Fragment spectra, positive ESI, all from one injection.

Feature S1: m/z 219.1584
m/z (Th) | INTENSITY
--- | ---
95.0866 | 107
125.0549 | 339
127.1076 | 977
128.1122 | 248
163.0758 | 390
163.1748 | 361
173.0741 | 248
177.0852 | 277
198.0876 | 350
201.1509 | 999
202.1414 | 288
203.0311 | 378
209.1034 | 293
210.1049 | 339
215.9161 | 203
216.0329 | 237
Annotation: Ion formula probably C11H23O4+. Much of the strong signal is not assigned to this ion. It comes off at 4.4 min.

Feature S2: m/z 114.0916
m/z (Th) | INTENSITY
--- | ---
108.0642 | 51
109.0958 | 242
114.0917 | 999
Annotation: Ion formula C6H12NO+; adduct and structure open. This scan alone may not settle the call. It comes off at 4.3 min.

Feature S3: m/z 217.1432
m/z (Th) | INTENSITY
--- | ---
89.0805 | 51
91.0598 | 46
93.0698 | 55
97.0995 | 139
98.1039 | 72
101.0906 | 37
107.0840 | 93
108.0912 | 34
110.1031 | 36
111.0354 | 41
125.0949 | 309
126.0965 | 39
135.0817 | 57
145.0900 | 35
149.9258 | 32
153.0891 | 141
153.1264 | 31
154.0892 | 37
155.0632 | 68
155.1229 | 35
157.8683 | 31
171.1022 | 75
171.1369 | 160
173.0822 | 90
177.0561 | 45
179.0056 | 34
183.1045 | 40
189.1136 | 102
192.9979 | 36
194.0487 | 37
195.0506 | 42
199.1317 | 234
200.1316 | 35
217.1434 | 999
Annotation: Ion formula C11H21O4+; adduct and structure open. This scan alone may not settle the call. It comes off at 4.4 min.

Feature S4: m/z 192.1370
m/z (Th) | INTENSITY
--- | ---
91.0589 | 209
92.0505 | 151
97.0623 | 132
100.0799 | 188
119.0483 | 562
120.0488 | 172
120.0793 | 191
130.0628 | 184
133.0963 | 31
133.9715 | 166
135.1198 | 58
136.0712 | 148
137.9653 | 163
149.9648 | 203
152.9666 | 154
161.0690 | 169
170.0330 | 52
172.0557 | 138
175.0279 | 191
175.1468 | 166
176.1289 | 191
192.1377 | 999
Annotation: Likely formula C12H17NO ([M+H]+, ion C12H18NO+). Much of the strong signal is not assigned to this ion. It comes off at 4.4 min.

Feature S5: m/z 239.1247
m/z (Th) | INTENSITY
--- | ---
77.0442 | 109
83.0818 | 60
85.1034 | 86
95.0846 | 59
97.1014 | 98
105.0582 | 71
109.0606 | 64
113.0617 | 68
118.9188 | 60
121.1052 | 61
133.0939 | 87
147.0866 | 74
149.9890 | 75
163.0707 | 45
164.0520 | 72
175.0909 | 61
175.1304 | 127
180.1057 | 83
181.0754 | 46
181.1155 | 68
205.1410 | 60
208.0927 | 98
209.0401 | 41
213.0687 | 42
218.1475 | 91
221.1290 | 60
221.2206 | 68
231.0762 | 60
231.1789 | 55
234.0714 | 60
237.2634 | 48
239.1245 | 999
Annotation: Ion formula C11H20NaO4+; adduct and structure open. Another ion of the same compound would help confirm this. It comes off at 4.4 min.

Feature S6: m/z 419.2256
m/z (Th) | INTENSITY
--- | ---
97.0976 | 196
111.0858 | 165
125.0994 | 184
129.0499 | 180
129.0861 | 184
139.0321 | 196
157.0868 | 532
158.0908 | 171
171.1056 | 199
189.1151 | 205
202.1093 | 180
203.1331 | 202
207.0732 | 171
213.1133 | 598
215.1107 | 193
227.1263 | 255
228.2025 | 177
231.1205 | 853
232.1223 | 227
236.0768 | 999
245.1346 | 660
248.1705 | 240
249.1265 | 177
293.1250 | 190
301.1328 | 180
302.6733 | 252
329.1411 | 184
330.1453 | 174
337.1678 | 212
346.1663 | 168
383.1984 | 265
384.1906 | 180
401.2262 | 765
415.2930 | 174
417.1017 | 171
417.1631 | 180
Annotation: Ion formula probably C20H35O9+. This scan alone may not settle the call. Much of the strong signal is not assigned to this ion. It comes off at 4.2 min.

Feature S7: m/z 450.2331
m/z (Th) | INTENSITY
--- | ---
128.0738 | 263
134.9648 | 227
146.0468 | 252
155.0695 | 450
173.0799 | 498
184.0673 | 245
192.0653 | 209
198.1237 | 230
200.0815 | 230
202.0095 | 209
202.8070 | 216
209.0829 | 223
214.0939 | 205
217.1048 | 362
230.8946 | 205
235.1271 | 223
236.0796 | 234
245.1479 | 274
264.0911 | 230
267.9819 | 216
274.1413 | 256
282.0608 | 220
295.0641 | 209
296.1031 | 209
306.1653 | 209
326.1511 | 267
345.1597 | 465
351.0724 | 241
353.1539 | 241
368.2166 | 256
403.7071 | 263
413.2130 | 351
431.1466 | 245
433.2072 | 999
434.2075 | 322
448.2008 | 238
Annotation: Ion formula probably C20H36NO10+. This scan alone may not settle the call. It comes off at 4.3 min.

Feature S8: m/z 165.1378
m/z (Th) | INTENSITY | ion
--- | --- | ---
82.0666 | 328 | 
84.0758 | 91 | 
95.0865 | 189 | 
96.0824 | 367 | 
111.1164 | 999 | C8H15+ loss of C2H2N2
112.1181 | 147 | 
112.9961 | 111 | 
115.8390 | 103 | 
121.1005 | 137 | C9H13+ loss of CH4N2
128.9030 | 68 | 
133.0778 | 79 | 
138.1269 | 882 | C9H16N+ loss of HCN
138.1589 | 129 | 
139.1311 | 193 | 
150.0692 | 296 | 
156.1370 | 91 | 
162.0035 | 143 | 
165.1381 | 395 | precursor
Annotation: Likely formula C10H16N2 ([M+H]+, ion C10H17N2+). This scan alone may not settle the call. Estimated probability 0.85. It comes off at 4.4 min.
Structure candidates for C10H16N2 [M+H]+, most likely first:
  0.08 2,5-diisocyano-2,4-dimethylhexane, [C-]#[N+]C(C)C(C)CC(C)(C)[N+]#[C-]
  0.03 1-isocyano-4-(isocyanomethyl)heptane, [C-]#[N+]CCCC(CCC)C[N+]#[C-]
  0.89 not listed

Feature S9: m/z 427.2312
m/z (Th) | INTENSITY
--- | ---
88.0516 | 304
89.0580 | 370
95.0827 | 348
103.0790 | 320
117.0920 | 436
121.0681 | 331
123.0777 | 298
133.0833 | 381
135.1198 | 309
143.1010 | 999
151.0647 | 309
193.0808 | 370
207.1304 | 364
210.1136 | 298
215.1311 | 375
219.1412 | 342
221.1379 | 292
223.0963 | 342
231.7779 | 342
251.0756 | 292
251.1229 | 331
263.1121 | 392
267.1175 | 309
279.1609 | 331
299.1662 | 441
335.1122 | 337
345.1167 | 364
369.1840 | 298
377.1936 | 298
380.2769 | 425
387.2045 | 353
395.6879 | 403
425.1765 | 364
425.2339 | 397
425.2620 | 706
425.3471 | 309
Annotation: Ion formula probably C20H36NaO8+. Another ion of the same compound would help confirm this. Much of the strong signal is not assigned to this ion. It comes off at 4.4 min.

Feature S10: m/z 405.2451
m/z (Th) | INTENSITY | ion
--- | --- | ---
81.0666 | 63 | 
97.1007 | 189 | C7H13+
125.0947 | 371 | C8H13O+
125.1137 | 74 | 
127.1060 | 67 | 
135.0789 | 74 | C9H11O+
143.1059 | 120 | C8H15O2+
153.0913 | 65 | C9H13O2+
171.1001 | 61 | C9H15O3+
173.1171 | 65 | C9H17O3+
189.1126 | 220 | C9H17O4+
193.0508 | 67 | 
217.1407 | 228 | 
217.1763 | 78 | 
218.1433 | 63 | 
219.1084 | 65 | 
227.1275 | 136 | C12H19O4+
237.0772 | 138 | 
239.1285 | 70 | 
245.1362 | 261 | C12H21O5+
246.1439 | 92 | 
247.1426 | 78 | 
251.1697 | 69 | 
285.1854 | 113 | C19H25O2+
288.1461 | 73 | 
295.1899 | 66 | C17H27O4+
312.1492 | 75 | 
353.9875 | 60 | 
369.2269 | 288 | C20H33O6+ loss of 2 H2O
370.2315 | 161 | C20H34O6+•
387.2381 | 999 | C20H35O7+ loss of H2O
387.3224 | 82 | 
388.2362 | 196 | 
389.2324 | 148 | 
403.1761 | 79 | 
403.2212 | 81 | 
Annotation: Ion formula probably C20H37O8+. It comes off at 4.3 min.

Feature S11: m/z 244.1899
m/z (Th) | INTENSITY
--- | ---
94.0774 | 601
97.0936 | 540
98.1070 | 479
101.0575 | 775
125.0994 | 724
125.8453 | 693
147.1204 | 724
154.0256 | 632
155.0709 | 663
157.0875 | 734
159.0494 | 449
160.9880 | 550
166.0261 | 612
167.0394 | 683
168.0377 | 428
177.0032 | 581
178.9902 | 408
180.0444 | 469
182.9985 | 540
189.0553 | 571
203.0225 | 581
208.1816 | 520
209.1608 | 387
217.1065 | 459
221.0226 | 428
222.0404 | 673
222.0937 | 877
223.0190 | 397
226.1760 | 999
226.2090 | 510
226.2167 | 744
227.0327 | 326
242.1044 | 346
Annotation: Ion formula probably C13H26NO3+. Much of the strong signal is not assigned to this ion. It comes off at 4.3 min.

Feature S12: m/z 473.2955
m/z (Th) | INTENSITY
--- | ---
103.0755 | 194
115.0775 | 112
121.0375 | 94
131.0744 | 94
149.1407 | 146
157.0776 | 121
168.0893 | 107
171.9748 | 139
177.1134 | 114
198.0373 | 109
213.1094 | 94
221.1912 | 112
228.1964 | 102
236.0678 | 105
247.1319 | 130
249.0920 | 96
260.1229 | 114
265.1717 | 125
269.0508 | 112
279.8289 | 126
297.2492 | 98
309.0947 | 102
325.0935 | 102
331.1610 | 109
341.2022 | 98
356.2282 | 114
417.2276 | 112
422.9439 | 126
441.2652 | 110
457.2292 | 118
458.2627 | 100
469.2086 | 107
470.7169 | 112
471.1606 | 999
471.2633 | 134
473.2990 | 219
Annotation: Ion formula probably C21H45O11+. This scan alone may not settle the call. Much of the strong signal is not assigned to this ion. It comes off at 4.2 min.

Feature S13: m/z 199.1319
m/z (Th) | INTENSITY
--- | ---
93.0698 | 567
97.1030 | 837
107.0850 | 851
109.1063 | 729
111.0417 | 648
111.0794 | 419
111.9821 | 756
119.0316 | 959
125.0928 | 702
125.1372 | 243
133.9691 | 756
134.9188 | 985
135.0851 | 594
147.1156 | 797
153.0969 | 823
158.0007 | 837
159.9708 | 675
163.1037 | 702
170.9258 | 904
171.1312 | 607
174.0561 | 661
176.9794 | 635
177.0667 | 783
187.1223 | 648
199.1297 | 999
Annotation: By mass alone: 107.0850 C8H11+, 93.0698 C7H9+. It comes off at 4.5 min.

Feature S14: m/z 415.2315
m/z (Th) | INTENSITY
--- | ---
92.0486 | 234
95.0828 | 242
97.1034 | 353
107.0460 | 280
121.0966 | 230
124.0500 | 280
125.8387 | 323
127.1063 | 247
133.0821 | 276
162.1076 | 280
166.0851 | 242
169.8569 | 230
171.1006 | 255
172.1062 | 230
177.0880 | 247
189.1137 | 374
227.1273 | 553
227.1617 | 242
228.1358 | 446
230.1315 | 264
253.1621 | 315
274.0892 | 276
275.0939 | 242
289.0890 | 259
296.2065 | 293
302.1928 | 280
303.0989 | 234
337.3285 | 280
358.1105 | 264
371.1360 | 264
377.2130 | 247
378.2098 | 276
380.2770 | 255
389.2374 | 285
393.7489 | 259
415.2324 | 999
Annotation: Ion formula probably C21H35O8+. Another ion of the same compound would help confirm this. Much of the strong signal is not assigned to this ion. It comes off at 4.5 min.

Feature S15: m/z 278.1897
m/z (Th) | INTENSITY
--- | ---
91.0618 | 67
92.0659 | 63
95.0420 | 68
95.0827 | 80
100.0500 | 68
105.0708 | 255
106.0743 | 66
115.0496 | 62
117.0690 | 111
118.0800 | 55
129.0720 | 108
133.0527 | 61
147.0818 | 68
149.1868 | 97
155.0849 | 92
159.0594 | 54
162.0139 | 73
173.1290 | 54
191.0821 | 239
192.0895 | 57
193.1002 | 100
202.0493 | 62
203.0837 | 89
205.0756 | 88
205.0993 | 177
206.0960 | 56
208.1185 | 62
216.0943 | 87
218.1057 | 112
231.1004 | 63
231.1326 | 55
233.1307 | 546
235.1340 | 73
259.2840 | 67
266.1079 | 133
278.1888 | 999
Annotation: Ion formula C20H24N+; adduct and structure open. It comes off at 4.2 min.

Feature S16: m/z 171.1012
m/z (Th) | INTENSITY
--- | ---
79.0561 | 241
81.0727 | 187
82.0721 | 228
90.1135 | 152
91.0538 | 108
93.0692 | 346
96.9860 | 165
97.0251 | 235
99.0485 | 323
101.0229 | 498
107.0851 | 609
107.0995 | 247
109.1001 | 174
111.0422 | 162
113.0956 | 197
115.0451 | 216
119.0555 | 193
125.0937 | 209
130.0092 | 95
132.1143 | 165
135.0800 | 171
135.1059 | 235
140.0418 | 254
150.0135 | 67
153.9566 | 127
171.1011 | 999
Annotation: Likely formula C9H14O3 ([M+H]+, ion C9H15O3+). It comes off at 4.2 min.

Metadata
Organism: Homo sapiens
Acquired on: maXis
Preparation in this study: Moist swabs (50% ethanol) extracted in ethanol-water 1:1; reverse phase C18 LC, positive electrospray on a maXis Impact HD QTOF; amitriptyline as internal standard.
Clinical group: healthy
Extract: ethanol-water (1:1)
Material: skin swab, ring finger
Method: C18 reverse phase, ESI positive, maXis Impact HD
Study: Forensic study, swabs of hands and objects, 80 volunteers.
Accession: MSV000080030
